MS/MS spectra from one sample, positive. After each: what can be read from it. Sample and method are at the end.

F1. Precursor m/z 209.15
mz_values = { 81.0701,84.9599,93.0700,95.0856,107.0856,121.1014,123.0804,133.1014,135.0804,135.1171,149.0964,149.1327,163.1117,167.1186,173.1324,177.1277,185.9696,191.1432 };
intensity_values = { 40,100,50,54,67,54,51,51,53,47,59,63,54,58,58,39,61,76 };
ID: No formula scored well. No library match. tR 441 s.

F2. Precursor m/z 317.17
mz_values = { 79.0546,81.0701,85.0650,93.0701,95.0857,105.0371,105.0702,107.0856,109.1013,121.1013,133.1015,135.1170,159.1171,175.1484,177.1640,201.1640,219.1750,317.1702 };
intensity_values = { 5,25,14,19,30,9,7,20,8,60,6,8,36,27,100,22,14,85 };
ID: By mass alone: 159.1171 C12H15+, 135.1170 C10H15+, 133.1015 C10H13+, 121.1013 C9H13+, 109.1013 C8H13+, 107.0856 C8H11+, 105.0702 C8H9+, 95.0857 C7H11+, 93.0701 C7H9+, 85.0650 C5H9O+, 81.0701 C6H9+, 79.0546 C6H7+. No formula scored well. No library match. tR 443 s.

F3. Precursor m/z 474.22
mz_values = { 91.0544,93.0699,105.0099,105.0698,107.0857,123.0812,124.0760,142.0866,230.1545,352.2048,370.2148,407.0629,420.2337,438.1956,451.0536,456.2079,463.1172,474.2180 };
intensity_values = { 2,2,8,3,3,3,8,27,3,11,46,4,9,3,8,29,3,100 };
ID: By mass alone: 142.0866 C7H12NO2+, 124.0760 C7H10NO+, 123.0812 C8H11O+, 107.0857 C8H11+, 105.0698 C8H9+, 93.0699 C7H9+, 91.0544 C7H7+. No formula scored well. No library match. tR 448 s.

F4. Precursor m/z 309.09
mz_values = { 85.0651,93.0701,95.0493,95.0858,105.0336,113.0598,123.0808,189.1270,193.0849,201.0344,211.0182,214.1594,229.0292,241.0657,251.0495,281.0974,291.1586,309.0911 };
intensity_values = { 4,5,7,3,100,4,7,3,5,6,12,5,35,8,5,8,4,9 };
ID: By mass alone: 123.0808 C8H11O+, 95.0493 C6H7O+, 93.0701 C7H9+. No formula scored well. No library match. tR 453 s.

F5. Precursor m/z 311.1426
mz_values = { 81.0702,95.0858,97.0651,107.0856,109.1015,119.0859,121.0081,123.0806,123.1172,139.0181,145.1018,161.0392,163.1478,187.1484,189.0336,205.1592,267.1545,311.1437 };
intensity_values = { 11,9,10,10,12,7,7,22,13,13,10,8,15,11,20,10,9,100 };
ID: By mass alone: 163.1478 C12H19+, 145.1018 C11H13+, 123.1172 C9H15+, 123.0806 C8H11O+, 119.0859 C9H11+, 109.1015 C8H13+, 107.0856 C8H11+, 97.0651 C6H9O+, 95.0858 C7H11+, 81.0702 C6H9+. No formula scored well. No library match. tR 466 s.

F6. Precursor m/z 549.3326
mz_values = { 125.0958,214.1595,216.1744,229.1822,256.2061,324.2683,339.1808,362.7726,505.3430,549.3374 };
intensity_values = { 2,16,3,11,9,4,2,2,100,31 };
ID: No formula scored well. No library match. tR 470 s.

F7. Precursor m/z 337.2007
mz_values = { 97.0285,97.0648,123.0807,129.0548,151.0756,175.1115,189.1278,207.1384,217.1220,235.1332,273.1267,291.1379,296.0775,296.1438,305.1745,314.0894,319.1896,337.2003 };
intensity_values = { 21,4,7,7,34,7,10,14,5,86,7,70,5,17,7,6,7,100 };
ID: By mass alone: 129.0548 C6H9O3+, 123.0807 C8H11O+, 97.0648 C6H9O+, 97.0285 C5H5O2+. No formula scored well. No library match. tR 471 s.

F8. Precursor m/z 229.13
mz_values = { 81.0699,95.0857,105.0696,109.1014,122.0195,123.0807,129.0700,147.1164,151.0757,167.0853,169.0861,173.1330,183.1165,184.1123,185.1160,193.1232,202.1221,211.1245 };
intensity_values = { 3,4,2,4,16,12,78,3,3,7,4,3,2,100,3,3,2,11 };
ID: By mass alone: 123.0807 C8H11O+. No formula scored well. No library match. tR 473 s.

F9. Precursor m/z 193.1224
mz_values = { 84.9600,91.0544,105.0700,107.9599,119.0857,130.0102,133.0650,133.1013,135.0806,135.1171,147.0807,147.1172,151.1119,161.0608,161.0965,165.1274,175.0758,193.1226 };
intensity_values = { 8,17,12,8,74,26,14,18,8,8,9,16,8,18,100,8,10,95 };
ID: By mass alone: 165.1274 C11H17O+, 151.1119 C10H15O+, 147.1172 C11H15+, 135.1171 C10H15+, 135.0806 C9H11O+, 133.1013 C10H13+, 119.0857 C9H11+, 105.0700 C8H9+, 91.0544 C7H7+. Possible markers: 91.0544 (benzyl or tropylium). No formula scored well. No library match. tR 476 s.

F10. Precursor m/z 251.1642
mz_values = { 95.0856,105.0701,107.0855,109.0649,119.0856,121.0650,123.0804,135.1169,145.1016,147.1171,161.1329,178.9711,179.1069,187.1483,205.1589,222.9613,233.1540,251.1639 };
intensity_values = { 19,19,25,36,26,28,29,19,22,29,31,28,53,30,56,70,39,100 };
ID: By mass alone: 161.1329 C12H17+, 147.1171 C11H15+, 145.1016 C11H13+, 135.1169 C10H15+, 123.0804 C8H11O+, 121.0650 C8H9O+, 119.0856 C9H11+, 109.0649 C7H9O+, 107.0855 C8H11+, 105.0701 C8H9+, 95.0856 C7H11+. No formula scored well. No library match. tR 486 s.

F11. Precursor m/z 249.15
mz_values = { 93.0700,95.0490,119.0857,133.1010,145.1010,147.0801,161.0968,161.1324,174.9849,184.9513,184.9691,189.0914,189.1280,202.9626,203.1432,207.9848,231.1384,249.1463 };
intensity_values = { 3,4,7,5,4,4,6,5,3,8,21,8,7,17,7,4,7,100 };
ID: By mass alone: 161.1324 C12H17+, 145.1010 C11H13+, 133.1010 C10H13+, 119.0857 C9H11+, 95.0490 C6H7O+, 93.0700 C7H9+. No formula scored well. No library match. tR 490 s.

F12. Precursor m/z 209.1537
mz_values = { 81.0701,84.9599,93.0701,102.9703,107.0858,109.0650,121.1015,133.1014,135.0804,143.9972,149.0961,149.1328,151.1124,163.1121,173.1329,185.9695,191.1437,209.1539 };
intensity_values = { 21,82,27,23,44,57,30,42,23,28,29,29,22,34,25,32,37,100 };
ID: By mass alone: 163.1121 C11H15O+, 151.1124 C10H15O+, 149.1328 C11H17+, 149.0961 C10H13O+, 135.0804 C9H11O+, 133.1014 C10H13+, 121.1015 C9H13+, 109.0650 C7H9O+, 107.0858 C8H11+, 93.0701 C7H9+, 81.0701 C6H9+. No formula scored well. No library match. tR 490 s.

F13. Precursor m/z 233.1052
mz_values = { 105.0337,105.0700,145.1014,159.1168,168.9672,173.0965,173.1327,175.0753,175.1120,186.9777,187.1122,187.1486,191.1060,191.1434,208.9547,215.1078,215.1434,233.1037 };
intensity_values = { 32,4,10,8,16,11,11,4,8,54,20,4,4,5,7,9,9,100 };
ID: By mass alone: 159.1168 C12H15+, 105.0700 C8H9+. No formula scored well. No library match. tR 497 s.

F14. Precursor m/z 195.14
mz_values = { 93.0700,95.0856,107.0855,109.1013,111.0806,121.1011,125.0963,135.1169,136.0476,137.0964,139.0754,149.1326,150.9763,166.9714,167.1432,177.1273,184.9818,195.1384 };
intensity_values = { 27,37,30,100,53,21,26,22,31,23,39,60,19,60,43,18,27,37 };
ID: By mass alone: 167.1432 C11H19O+, 149.1326 C11H17+, 137.0964 C9H13O+, 125.0963 C8H13O+, 111.0806 C7H11O+, 109.1013 C8H13+, 95.0856 C7H11+, 93.0700 C7H9+. No formula scored well. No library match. tR 507 s.

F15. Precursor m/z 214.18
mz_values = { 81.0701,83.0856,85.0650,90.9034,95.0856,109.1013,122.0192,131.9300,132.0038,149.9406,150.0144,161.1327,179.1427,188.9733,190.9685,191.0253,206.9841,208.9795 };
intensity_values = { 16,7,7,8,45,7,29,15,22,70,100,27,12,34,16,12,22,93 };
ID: By mass alone: 109.1013 C8H13+, 95.0856 C7H11+, 85.0650 C5H9O+, 83.0856 C6H11+, 81.0701 C6H9+. No formula scored well. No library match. tR 514 s.

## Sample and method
Instrument: Q-Exactive
Sample metadata: extract: filtered (DOM); material: culture dissolved organic matter; run type: medium control
Dataset: Pseudonitzschia Metabolomes
Keywords: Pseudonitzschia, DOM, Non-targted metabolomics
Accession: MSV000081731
